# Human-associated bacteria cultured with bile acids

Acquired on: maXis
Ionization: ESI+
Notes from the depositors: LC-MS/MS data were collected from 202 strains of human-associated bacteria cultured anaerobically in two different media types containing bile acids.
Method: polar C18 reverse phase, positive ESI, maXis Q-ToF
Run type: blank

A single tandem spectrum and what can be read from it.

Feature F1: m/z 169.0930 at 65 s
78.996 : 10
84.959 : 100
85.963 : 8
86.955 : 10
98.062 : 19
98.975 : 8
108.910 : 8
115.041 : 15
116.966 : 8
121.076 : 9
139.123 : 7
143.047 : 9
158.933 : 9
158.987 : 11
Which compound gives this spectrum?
Unknown.
